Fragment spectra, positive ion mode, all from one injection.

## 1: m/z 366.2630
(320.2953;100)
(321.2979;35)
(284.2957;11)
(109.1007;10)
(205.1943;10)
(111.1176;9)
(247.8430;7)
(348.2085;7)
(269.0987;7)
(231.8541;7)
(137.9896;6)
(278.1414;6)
Tentative composition C21H36NO4+. A better scan would help confirm this. It comes off at 31.9 min.

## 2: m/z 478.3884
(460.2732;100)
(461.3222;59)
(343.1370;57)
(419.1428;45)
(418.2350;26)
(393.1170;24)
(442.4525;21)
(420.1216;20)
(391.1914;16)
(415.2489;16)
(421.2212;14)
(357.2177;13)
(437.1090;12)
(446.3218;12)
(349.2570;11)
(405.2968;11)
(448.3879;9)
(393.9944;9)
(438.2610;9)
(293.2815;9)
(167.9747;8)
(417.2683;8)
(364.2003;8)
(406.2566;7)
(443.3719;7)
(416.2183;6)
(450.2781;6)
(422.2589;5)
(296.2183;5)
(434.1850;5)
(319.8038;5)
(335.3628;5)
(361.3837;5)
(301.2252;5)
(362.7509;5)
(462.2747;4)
Tentative composition C29H52NO4+. A better scan would help confirm this. Some main peaks are unassigned, so the spectrum may be mixed. It comes off at 32.0 min.

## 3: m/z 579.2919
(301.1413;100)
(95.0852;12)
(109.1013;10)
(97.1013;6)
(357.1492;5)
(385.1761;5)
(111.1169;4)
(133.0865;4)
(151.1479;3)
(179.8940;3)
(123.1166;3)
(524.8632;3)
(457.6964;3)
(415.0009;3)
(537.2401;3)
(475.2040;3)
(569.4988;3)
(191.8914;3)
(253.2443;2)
Tentative composition C32H44NaO8+. It comes off at 31.8 min.
Fragment ions: 95.0852: C7H11+; 97.1013: C7H13+; 109.1013: C8H13+; 111.1169: C8H15+; 301.1413: C16H22NaO4+

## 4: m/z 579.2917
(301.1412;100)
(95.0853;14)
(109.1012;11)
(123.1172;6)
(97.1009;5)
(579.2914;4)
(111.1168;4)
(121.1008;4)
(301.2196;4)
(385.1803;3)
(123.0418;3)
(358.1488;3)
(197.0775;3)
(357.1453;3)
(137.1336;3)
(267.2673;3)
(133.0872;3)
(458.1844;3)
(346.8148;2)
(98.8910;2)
Tentative composition C32H44NaO8+. It comes off at 32.0 min.
Fragment ions: 95.0853: C7H11+; 97.1009: C7H13+; 109.1012: C8H13+; 123.1172: C9H15+; 301.1412: C16H22NaO4+; 579.2914: precursor

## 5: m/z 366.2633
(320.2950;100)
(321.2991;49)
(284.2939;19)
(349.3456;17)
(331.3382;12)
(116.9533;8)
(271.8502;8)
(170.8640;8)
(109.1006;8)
Tentative composition C21H36NO4+. A better scan would help confirm this. It comes off at 32.1 min.

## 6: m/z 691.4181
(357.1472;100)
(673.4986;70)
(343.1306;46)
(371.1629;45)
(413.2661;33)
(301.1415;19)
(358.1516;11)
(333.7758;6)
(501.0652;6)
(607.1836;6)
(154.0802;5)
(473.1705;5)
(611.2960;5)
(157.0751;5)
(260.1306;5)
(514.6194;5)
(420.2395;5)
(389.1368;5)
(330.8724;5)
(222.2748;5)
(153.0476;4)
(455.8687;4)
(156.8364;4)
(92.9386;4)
Tentative composition C40H60NaO8+. A better scan would help confirm this. It comes off at 32.1 min.
Fragment ions: 301.1415: C16H22NaO4+; 343.1306: C21H20NaO3+; 357.1472: C22H22NaO3+; 371.1629: C23H24NaO3+; 389.1368: C22H22NaO5+; 413.2661: C24H38NaO4+

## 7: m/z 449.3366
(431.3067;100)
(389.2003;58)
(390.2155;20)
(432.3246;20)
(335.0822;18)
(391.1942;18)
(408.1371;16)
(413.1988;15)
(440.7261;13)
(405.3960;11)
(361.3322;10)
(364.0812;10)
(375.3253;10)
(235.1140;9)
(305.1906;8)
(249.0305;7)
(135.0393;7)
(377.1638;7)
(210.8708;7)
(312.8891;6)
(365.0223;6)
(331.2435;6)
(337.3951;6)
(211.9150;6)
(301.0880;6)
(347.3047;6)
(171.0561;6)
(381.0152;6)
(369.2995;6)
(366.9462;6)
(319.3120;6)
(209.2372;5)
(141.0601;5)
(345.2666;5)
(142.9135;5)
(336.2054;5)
Tentative composition C26H45N2O4+. A better scan would help confirm this. Some main peaks are unassigned, so the spectrum may be mixed. It comes off at 32.2 min.

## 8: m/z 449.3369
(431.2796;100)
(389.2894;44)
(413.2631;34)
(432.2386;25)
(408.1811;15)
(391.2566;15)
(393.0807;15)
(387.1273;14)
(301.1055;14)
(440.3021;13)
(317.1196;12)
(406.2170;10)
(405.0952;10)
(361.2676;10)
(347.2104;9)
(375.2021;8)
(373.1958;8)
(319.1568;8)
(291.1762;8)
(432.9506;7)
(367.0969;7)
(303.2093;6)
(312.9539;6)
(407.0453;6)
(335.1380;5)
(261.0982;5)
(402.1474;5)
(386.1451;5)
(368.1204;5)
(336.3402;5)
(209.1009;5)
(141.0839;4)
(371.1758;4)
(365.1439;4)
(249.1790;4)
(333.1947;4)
Tentative composition C26H45N2O4+. A better scan would help confirm this. Some main peaks are unassigned, so the spectrum may be mixed. It comes off at 31.8 min.

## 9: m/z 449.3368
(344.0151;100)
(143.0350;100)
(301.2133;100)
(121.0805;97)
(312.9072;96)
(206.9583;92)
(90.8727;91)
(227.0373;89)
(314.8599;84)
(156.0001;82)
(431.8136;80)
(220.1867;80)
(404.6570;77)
Tentative composition C26H45N2O4+. A better scan would help confirm this. It comes off at 32.0 min.

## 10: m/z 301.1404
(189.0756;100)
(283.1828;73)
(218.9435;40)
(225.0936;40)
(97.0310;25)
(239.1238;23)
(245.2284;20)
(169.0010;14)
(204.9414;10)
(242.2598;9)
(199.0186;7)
Tentative composition C16H22NaO4+. A better scan would help confirm this. Some main peaks are unassigned, so the spectrum may be mixed. It comes off at 32.1 min.

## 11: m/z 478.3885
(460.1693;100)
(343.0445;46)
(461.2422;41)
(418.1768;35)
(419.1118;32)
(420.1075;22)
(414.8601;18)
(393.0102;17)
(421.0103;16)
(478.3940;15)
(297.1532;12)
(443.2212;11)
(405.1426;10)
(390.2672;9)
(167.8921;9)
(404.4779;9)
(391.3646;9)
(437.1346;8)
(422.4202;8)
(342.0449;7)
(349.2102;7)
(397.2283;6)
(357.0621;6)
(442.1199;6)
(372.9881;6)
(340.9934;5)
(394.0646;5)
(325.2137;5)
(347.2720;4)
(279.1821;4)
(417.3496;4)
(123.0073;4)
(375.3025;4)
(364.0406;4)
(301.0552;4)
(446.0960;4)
Tentative composition C29H52NO4+. A better scan would help confirm this. Some main peaks are unassigned, so the spectrum may be mixed. It comes off at 31.8 min.

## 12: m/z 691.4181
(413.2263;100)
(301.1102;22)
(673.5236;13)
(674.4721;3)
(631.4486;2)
Tentative composition C40H60NaO8+. A better scan would help confirm this. It comes off at 32.2 min.

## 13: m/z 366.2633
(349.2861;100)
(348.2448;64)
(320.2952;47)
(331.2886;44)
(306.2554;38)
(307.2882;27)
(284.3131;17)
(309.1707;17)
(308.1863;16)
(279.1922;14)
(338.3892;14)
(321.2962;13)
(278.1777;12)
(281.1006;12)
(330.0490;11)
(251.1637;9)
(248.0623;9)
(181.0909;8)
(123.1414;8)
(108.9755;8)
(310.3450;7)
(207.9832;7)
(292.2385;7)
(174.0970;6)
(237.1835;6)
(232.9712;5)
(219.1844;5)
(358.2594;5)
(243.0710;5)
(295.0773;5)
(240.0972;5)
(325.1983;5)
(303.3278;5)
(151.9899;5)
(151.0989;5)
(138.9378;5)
Tentative composition C21H36NO4+. Some main peaks are unassigned, so the spectrum may be mixed. It comes off at 32.1 min.

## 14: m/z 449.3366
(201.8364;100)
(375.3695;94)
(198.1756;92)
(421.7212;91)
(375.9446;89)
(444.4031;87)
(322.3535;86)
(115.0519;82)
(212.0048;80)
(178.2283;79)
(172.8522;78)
Tentative composition C26H45N2O4+. A better scan would help confirm this. It comes off at 32.2 min.

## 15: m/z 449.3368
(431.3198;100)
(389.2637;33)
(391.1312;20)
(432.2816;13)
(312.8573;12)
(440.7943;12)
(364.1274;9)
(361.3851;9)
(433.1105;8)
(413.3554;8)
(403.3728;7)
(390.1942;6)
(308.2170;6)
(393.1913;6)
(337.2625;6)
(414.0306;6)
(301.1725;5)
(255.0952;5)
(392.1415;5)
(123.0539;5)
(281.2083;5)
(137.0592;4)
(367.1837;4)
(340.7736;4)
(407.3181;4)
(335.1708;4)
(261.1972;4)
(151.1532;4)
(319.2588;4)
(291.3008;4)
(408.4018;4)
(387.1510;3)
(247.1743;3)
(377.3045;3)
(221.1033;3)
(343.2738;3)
Tentative composition C26H45N2O4+. It comes off at 32.0 min.

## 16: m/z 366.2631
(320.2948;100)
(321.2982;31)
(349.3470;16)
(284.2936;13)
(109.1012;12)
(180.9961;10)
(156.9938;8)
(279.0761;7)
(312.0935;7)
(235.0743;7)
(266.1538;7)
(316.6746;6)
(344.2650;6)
Tentative composition C21H36NO4+. A better scan would help confirm this. It comes off at 32.3 min.

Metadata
Sample origin: Homo sapiens
Acquired on: LTQ Velos ETD
Sample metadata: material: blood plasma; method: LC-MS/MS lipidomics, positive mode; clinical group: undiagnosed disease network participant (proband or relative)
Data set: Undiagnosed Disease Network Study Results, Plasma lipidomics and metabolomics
